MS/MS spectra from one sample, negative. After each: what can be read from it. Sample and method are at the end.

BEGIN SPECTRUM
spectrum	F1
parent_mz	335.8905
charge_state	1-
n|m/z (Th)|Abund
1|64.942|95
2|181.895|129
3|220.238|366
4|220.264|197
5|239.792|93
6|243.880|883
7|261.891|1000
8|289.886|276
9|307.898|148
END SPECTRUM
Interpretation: Likely inorganic or metal-containing ion. Estimated probability 0.80. Eluted at 189 s. Energy setting: 40.

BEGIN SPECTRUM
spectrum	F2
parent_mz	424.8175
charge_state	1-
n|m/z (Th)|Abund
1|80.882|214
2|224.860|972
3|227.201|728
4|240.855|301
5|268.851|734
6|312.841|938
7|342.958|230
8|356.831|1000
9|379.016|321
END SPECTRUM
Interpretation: Likely inorganic or metal-containing ion. Estimated probability 0.80. Eluted at 189 s. Energy setting: 40.

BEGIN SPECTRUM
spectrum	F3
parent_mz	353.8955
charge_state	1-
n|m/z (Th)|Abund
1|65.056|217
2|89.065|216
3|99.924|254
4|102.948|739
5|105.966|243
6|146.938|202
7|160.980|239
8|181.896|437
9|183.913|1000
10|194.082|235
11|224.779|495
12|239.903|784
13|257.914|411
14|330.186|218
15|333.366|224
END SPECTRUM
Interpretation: Likely inorganic or metal-containing ion. Estimated probability 0.80. Eluted at 188 s. Energy setting: 40.

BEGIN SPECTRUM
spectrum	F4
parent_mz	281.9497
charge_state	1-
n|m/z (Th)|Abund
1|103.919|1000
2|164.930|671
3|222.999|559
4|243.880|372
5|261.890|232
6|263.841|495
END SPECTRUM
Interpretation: Likely inorganic or metal-containing ion. Estimated probability 0.80. The spectrum may be mixed. Eluted at 188 s. Energy setting: 40.

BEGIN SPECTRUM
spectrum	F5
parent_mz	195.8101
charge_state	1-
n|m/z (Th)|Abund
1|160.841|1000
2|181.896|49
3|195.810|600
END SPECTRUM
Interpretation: Likely inorganic or metal-containing ion. Estimated probability 0.80. Eluted at 189 s. Energy setting: 40.

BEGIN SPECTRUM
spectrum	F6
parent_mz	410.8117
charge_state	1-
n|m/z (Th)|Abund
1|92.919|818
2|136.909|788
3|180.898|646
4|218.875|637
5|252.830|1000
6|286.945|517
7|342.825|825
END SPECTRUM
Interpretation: Likely inorganic or metal-containing ion. Estimated probability 0.80. Eluted at 188 s. Energy setting: 40.

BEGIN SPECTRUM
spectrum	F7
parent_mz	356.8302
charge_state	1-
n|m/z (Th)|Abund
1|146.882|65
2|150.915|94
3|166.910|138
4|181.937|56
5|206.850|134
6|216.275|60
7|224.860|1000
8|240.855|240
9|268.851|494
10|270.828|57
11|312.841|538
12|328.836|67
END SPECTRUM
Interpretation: Likely inorganic or metal-containing ion. Estimated probability 0.80. Eluted at 188 s. Energy setting: 40.

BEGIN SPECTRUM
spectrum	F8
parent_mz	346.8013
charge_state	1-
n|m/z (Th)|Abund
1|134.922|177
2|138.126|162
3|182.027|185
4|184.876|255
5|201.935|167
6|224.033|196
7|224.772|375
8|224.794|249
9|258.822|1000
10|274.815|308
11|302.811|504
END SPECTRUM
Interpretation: Likely inorganic or metal-containing ion. Estimated probability 0.80. Eluted at 188 s. Energy setting: 40.

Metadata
Sample origin: Edwardsiella tarda
MS platform: Agilent 6470A
Sample metadata: material: Bacterial cells; medium: M9 minimal medium; treatment: exogenous L-arginine; strain: ATCC 15947; time: 5 h; chromatography: Normal phase; Agilent ZORBAX Eclipse Plus C18 (100 x 2.1 mm, 3.5 µm)
Dataset: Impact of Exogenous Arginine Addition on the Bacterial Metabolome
